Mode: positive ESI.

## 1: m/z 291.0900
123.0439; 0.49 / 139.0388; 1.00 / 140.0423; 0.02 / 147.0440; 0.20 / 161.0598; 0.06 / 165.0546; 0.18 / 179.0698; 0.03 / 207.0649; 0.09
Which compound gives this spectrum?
By mass alone: 139.0388 C7H7O3+, 123.0439 C7H7O2+. Candidate ion formulas, none certain: C12H19O6S+ (87% of fragment height). It comes off at 2.4 min.

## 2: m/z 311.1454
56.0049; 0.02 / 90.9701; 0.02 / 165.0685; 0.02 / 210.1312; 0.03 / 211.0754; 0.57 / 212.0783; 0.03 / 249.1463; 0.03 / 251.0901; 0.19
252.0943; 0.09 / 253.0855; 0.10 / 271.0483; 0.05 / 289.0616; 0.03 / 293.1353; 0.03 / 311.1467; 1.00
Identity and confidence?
Ion formula probably C14H24NaO6+. Another ion of the same compound would help confirm this. It comes off at 2.4 min.

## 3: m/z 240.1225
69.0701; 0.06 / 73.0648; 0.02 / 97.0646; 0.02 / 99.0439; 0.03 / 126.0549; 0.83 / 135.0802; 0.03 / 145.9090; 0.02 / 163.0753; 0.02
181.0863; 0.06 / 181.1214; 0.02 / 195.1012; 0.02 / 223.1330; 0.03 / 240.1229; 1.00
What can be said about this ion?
Likely formula C12H17NO4 ([M+H]+, ion C12H18NO4+). (p = 0.74). It comes off at 2.4 min.
Ranked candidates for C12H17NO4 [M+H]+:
  6-(3-hydroxy-2-methyl-4-oxo-1-pyridinyl)hexanoic acid, Cc1c(O)c(=O)ccn1CCCCCC(=O)O 0.19
  6-(4-hydroxy-2-methyl-6-oxo-1-pyridinyl)hexanoic acid, Cc1cc(O)cc(=O)n1CCCCCC(=O)O 0.03
  none of these 0.78
Fragment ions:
  69.0701 C5H9+
  126.0549 C6H8NO2+
  181.0863 C10H13O3+ (C2H5NO lost)
  240.1229 precursor

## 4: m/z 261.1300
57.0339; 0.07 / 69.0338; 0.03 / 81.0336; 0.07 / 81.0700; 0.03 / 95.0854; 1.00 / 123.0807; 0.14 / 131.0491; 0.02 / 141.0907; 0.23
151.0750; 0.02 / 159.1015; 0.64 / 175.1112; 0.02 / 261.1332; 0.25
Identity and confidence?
Ion formula probably C12H21O6+. (p = 0.65). It comes off at 2.4 min.
Ranked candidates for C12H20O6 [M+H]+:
  CC(=O)OC1C(C)(CO)OC(C)C1(C)OC(C)=O 0.05
  CC(=O)OCC1OC(C)C(OC(C)=O)C(O)C1C 0.04
  4,7-diacetyloxy-3-methylheptanoic acid, CC(=O)OCCCC(OC(C)=O)C(C)CC(=O)O 0.04
  none of these 0.87
Fragment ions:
  57.0339 C3H5O+
  81.0336 C5H5O+
  95.0854 C7H11+
  123.0807 C8H11O+
  141.0907 C8H13O2+
  159.1015 C8H15O3+
  261.1332 precursor

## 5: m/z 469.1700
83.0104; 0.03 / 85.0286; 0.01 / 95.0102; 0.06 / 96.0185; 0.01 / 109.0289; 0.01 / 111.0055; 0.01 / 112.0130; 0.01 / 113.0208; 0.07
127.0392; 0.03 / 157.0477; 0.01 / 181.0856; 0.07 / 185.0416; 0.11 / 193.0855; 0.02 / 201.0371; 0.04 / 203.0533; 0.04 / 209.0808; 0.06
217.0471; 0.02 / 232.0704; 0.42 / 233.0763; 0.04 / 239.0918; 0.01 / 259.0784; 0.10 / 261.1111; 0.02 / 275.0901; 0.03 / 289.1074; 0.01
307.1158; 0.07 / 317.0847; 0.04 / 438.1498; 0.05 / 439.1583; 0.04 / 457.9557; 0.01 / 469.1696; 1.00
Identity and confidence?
Ion formula probably C22H29O11+. The call may need more than this one scan. It comes off at 2.4 min.

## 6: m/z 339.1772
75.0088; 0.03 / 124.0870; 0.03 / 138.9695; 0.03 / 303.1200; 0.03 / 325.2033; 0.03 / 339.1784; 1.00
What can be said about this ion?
Ion formula probably C16H28NaO6+. This scan alone may not settle the call. It comes off at 2.5 min.

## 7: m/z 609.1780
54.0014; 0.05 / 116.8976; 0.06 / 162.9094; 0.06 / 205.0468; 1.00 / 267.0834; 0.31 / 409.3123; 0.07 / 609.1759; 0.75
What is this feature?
Ion formula probably C26H34NaO15+. (p = 0.74). It comes off at 2.5 min.
Ranked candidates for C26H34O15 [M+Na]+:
  COc1cc(C(=O)OCC2OC(OC(CO)C(O)c3cc(OC)c(O)c(OC)c3)C(O)C(O)C2O)cc(OC)c1O 0.12
  none of these 0.88
Fragment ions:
  205.0468 C9H10NaO4+
  267.0834 C11H16NaO6+
  609.1759 precursor

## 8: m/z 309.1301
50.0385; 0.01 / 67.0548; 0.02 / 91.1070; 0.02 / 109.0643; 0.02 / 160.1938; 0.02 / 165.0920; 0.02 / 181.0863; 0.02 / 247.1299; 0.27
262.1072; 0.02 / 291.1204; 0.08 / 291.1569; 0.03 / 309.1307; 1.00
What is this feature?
Ion formula probably C14H22NaO6+. (p = 0.78). It comes off at 2.5 min.
Fragment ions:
  67.0548 C5H7+
  109.0643 C7H9O+
  181.0863 C10H13O3+
  247.1299 C13H20NaO3+ (CH2O3 lost)
  291.1204 C14H20NaO5+ (H2O lost)
  309.1307 precursor

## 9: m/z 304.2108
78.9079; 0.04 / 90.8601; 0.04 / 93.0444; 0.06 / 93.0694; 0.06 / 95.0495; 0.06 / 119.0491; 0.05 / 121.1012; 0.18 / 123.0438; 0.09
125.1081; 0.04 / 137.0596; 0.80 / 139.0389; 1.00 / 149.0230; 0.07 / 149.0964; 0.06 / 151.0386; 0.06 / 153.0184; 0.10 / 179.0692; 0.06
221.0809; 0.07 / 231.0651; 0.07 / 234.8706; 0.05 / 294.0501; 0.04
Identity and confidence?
Ion formula probably C15H30NO5+. Another ion of the same compound would help confirm this. (p = 0.69). It comes off at 2.5 min.
Fragment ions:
  93.0694 C7H9+
  95.0495 C6H7O+
  119.0491 C8H7O+
  121.1012 C9H13+
  123.0438 C7H7O2+
  137.0596 C8H9O2+
  139.0389 C7H7O3+
  149.0964 C10H13O+
  151.0386 C8H7O3+

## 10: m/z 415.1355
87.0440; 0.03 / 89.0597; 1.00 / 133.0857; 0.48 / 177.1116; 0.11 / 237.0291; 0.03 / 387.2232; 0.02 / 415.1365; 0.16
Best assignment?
Ion formula probably C20H24NaO8+. Another ion of the same compound would help confirm this. (p = 0.87). It comes off at 2.6 min.
Fragment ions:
  89.0597 C4H9O2+
  133.0857 C6H13O3+
  177.1116 C8H17O4+
  415.1365 precursor

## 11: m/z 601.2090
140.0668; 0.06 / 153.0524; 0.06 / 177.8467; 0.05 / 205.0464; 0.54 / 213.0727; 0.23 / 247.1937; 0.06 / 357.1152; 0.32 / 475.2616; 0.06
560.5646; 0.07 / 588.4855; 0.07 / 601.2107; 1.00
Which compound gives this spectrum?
Ion formula probably C25H38NaO15+. (p = 0.52). It comes off at 2.7 min.
Fragment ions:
  153.0524 C6H10NaO3+
  205.0464 C9H10NaO4+
  213.0727 C8H14NaO5+
  357.1152 C14H22NaO9+
  601.2107 precursor

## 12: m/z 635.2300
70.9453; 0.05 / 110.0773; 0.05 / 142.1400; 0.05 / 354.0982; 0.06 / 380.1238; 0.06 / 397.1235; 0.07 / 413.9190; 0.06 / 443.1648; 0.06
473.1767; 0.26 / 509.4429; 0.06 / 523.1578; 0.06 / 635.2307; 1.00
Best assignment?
Ion formula probably C29H40NaO14+. It comes off at 2.7 min.

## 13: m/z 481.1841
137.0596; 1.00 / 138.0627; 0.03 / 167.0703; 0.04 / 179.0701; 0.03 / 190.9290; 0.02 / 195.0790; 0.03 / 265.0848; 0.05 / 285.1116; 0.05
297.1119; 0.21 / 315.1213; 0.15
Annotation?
Ion formula probably C27H29O8+. (p = 0.86). It comes off at 2.7 min.
Fragment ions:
  137.0596 C8H9O2+
  167.0703 C9H11O3+
  265.0848 C17H13O3+
  285.1116 C17H17O4+
  297.1119 C18H17O4+
  315.1213 C18H19O5+

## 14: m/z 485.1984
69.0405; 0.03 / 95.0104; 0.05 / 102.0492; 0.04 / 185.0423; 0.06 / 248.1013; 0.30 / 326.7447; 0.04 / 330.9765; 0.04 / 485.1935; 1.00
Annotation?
Candidate ion formulas, none certain: C21H34NaO11+ (57% of fragment height). It comes off at 2.7 min.

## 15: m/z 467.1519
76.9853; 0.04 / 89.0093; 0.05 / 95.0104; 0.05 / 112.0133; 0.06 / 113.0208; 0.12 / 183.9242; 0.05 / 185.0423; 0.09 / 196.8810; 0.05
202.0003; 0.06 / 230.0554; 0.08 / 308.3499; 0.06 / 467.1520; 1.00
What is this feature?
Ion formula probably C20H28NaO11+. (p = 0.70). It comes off at 2.7 min.
Fragment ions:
  95.0104 C3H4NaO2+
  113.0208 C3H6NaO3+
  185.0423 C6H10NaO5+
  230.0554 C11H11NaO4+•
  467.1520 precursor

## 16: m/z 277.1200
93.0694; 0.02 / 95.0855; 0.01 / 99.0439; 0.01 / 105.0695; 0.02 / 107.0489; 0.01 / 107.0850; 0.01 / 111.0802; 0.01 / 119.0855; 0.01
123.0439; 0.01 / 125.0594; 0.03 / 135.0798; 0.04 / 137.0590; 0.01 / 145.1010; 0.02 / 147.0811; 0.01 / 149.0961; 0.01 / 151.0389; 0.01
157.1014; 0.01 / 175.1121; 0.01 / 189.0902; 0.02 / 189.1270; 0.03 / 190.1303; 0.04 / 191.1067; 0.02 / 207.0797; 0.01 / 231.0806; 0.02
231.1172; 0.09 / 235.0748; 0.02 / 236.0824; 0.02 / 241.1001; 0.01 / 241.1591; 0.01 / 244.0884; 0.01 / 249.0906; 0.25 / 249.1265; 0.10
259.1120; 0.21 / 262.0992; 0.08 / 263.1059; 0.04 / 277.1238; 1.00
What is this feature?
Neutral losses: CO to 249.1265. By mass alone: 157.1014 C12H13+, 149.0961 C10H13O+, 145.1010 C11H13+, 125.0594 C7H9O2+, 119.0855 C9H11+, 107.0489 C7H7O+, 105.0695 C8H9+, 99.0439 C5H7O2+, 93.0694 C7H9+. It comes off at 2.8 min.

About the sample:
Organism or sample type: Homo sapiens
Acquired on: Q Exactive
Treatment: sleep restriction/sleep loss
Method: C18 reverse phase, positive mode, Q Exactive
Time: visit 2
Material: stool
Extract: ethanol-water (9:1)
Dataset: ONR Primary - Stool
